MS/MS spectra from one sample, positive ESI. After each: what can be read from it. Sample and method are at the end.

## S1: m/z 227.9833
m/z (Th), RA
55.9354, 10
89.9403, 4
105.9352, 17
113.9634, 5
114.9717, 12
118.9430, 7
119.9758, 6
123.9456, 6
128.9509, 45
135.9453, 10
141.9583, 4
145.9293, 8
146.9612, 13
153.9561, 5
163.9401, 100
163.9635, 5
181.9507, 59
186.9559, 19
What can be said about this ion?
Likely inorganic or metal-containing ion. Confidence 0.80. Retention 3801 s.

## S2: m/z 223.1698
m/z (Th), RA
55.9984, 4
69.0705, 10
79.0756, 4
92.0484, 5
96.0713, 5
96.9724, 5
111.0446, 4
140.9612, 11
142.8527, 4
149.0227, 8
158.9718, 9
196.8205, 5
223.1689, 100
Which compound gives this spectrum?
Ion formula probably C14H23O2+. Retention 3605 s.

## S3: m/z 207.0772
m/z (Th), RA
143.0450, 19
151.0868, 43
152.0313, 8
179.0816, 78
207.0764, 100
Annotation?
Ion formula probably C10H11N2O3+. Confidence 0.53. Retention 3706 s.
Assigned peaks: 143.0450 = C5H7N2O3+; 151.0868 = C8H11N2O+; 179.0816 = C9H11N2O2+; 207.0764 = C10H11N2O3+ (precursor)

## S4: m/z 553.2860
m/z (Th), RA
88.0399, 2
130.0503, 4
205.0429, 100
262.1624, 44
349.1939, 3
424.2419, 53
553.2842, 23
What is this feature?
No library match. Tentative formulas, best first: C30H41N4O4S+ (80% of fragment height). Mass differences fit C5H7NO3 to 424.2419. Retention 3844 s.

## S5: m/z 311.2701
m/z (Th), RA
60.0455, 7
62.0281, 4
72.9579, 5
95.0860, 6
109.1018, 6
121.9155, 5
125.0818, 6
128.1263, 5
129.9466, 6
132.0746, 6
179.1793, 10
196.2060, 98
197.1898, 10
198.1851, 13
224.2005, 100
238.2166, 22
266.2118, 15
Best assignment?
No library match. Tentative formulas, best first: C18H35N2O2+ (66% of fragment height). Under C18H35N2O2+: fragment formulas: 266.2118 C16H28NO2+, 238.2166 C15H28NO+, 224.2005 C14H26NO+, 198.1851 C12H24NO+, 197.1898 C13H25O+, 196.2060 C13H26N+, 179.1793 C13H23+, 109.1018 C8H13+, 95.0860 C7H11+. Mass differences fit C2H7N to 266.2118. Retention 3905 s.

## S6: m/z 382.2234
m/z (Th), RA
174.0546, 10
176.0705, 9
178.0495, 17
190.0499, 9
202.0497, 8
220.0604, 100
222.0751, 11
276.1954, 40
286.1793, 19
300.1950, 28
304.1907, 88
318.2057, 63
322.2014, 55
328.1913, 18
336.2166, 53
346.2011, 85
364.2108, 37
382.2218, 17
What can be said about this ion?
Ion C20H32NO6+, likely [M+H]+ of C20H31NO6; structure open. Confidence 0.92. Retention 3701 s.
Assigned peaks: 174.0546 = C10H8NO2+; 176.0705 = C10H10NO2+; 178.0495 = C9H8NO3+; 190.0499 = C10H8NO3+; 202.0497 = C11H8NO3+; 276.1954 = C17H26NO2+; 304.1907 = C18H26NO3+; 322.2014 = C18H28NO4+; 328.1913 = C20H26NO3+; 336.2166 = C19H30NO4+; 346.2011 = C20H28NO4+; 382.2218 = C20H32NO6+ (precursor)

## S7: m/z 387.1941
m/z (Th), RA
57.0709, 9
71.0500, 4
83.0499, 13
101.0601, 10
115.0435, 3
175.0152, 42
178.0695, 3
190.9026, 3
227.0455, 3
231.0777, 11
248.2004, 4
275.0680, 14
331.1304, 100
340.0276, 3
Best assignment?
Ion formula probably C21H27N2O5+. Retention 3905 s.

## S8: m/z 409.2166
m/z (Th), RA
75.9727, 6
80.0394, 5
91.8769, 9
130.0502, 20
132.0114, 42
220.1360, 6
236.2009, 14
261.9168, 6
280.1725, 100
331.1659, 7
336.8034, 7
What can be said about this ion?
Ion formula probably C21H33N2O4S+. Confidence 0.57. Retention 3765 s.
Assigned peaks: 130.0502 = C5H8NO3+; 132.0114 = C4H6NO2S+; 220.1360 = C10H22NO2S+; 236.2009 = C15H26NO+; 280.1725 = C16H26NOS+; 331.1659 = C18H23N2O4+

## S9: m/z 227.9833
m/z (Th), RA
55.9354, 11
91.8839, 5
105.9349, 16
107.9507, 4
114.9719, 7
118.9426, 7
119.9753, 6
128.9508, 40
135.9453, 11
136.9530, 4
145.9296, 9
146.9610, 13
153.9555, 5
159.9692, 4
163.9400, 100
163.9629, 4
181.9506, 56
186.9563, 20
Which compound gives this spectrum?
Likely inorganic or metal-containing ion. Confidence 0.80. Retention 3754 s.

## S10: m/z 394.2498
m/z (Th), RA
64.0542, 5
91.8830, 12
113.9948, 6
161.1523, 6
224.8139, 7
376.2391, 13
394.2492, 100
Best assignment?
Ion formula probably C24H32N3O2+. Retention 3701 s.

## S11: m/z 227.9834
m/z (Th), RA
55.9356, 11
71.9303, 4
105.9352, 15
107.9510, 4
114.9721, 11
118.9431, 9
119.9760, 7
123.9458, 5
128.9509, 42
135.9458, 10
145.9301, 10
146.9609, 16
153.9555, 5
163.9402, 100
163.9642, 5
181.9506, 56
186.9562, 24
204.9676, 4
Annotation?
Likely inorganic or metal-containing ion. Confidence 0.80. Retention 3780 s.

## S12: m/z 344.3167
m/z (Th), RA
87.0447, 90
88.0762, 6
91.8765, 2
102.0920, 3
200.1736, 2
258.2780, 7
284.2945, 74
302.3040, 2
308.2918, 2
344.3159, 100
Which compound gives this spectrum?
Ion C20H42NO3+, likely [M+H]+ of C20H41NO3; structure open. Confidence 0.90. Retention 3726 s.
Assigned peaks: 87.0447 = C4H7O2+; 88.0762 = C4H10NO+; 284.2945 = C18H38NO+; 344.3159 = C20H42NO3+ (precursor)
Ranked candidates for C20H41NO3 [M+H]+: CCCCCCCCCCCCCCN(CCO)CCOC(C)=O (in silico) (19%); not listed (81%)

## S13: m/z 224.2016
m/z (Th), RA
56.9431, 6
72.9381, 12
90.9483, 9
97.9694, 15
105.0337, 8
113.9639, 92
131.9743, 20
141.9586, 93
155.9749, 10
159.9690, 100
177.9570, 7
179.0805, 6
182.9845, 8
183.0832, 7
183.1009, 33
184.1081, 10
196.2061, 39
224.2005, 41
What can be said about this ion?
Ion formula probably C14H26NO+. May be an in-source fragment. Some main peaks are unassigned, so the spectrum may be mixed. Retention 3908 s.

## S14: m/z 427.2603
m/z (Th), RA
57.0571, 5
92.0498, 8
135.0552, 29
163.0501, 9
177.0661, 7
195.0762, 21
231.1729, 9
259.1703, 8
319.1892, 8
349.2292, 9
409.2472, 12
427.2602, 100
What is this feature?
Ion C25H35N2O4+, likely [M+H]+ of C25H34N2O4; structure open. Confidence 0.86. Retention 3672 s.
Assigned peaks: 92.0498 = C6H6N+; 135.0552 = C7H7N2O+; 163.0501 = C8H7N2O2+; 177.0661 = C9H9N2O2+; 195.0762 = C9H11N2O3+; 259.1703 = C17H23O2+; 427.2602 = C25H35N2O4+ (precursor)

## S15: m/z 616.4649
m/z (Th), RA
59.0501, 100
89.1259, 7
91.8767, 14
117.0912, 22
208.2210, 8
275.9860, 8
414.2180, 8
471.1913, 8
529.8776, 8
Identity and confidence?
Likely PPG (10), CC(O)COC(C)COC(C)COC(C)COC(C)COC(C)COC(C)COC(C)COC(C)COC(C)CO (C30H62O11, [M+NH4]+). Likely class: Organooxygen compounds. A better scan would help confirm this. Confidence 0.75. Retention 3789 s.
Assigned peaks: 59.0501 = C3H7O+; 117.0912 = C6H13O2+
Ranked candidates for C30H62O11 [M+NH4]+: PPG (10), CC(O)COC(C)COC(C)COC(C)COC(C)COC(C)COC(C)COC(C)COC(C)COC(C)CO (75%); CC(O)COC(C)COC(C)COC(C)COC(C)COCC(C)OCC(C)OCC(C)OCC(C)OCC(C)O (5%); not listed (20%)

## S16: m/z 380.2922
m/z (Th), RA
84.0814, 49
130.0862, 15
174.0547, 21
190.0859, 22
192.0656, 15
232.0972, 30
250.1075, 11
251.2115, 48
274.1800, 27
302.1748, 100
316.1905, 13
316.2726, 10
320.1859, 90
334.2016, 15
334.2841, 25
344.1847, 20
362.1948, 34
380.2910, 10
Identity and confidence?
Composition C21H38N3O3+; not identified further. A better scan would help confirm this. Some main peaks are unassigned, so the spectrum may be mixed. Retention 3695 s.

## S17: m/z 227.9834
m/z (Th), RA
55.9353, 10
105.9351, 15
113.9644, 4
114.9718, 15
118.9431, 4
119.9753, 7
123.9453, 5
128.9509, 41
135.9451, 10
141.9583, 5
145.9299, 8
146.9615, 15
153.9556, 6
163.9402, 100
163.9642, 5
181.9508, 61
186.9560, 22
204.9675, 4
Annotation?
Likely inorganic or metal-containing ion. Confidence 0.80. Retention 3878 s.

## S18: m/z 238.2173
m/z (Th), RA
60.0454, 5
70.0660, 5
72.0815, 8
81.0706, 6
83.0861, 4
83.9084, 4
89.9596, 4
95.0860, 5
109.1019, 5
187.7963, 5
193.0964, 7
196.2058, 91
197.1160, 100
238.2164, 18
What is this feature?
Ion formula probably C15H28NO+. Retention 3903 s.

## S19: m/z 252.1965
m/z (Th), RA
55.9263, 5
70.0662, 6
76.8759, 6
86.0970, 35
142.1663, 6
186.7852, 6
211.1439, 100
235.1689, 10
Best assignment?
Ion formula probably C15H26NO2+. Another ion of the same compound would help confirm this. Some main peaks are unassigned, so the spectrum may be mixed. Retention 3616 s.

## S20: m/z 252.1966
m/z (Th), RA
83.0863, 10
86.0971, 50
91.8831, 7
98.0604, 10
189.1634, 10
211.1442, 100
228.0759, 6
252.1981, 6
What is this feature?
Composition C15H26NO2+; not identified further. Some main peaks are unassigned, so the spectrum may be mixed. Retention 3657 s.

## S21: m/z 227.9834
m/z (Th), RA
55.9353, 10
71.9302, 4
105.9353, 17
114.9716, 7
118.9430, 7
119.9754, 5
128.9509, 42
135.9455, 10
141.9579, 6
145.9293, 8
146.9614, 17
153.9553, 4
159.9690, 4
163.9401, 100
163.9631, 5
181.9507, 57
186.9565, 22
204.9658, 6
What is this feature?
Likely inorganic or metal-containing ion. Confidence 0.80. Retention 3662 s.

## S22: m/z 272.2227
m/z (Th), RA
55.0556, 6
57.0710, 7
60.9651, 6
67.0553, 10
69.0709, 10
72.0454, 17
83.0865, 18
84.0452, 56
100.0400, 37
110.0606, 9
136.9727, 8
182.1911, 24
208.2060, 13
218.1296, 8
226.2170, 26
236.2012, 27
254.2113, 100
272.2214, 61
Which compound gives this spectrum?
Ion C15H30NO3+, likely [M+H]+ of C15H29NO3; structure open. Confidence 0.78. Retention 3704 s.
Assigned peaks: 67.0553 = C5H7+; 69.0709 = C5H9+; 72.0454 = C3H6NO+; 83.0865 = C6H11+; 84.0452 = C4H6NO+; 100.0400 = C4H6NO2+; 110.0606 = C6H8NO+; 182.1911 = C12H24N+; 208.2060 = C14H26N+; 226.2170 = C14H28NO+; 236.2012 = C15H26NO+; 254.2113 = C15H28NO2+; 272.2214 = C15H30NO3+ (precursor)

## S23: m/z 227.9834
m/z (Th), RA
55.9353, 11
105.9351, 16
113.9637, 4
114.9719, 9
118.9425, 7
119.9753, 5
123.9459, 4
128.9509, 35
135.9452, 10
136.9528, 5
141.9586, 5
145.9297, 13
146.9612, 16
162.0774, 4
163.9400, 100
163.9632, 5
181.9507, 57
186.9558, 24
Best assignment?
Likely inorganic or metal-containing ion. Confidence 0.80. Retention 3629 s.

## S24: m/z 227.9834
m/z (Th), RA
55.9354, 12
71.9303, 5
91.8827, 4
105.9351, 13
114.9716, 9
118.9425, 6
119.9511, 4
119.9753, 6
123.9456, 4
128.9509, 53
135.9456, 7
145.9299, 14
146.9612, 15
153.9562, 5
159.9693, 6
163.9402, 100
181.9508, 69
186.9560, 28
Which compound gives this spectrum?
Likely inorganic or metal-containing ion. Confidence 0.80. Retention 3849 s.

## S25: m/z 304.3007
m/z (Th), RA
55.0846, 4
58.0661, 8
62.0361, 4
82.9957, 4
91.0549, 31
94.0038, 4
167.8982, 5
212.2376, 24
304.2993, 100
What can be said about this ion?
Composition C21H38N+; not identified further. Likely class: Benzene and substituted derivatives. A better scan would help confirm this. Confidence 0.98. Retention 3692 s.
Assigned peaks: 58.0661 = C3H8N+; 91.0549 = C7H7+; 212.2376 = C14H30N+; 304.2993 = C21H38N+ (precursor)

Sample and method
Source: Streptomyces coelicolor
MS platform: Diones UltiMate 3000
Preparation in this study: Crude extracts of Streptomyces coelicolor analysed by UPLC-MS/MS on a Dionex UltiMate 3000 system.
Dataset: Streptomyces data August 2019
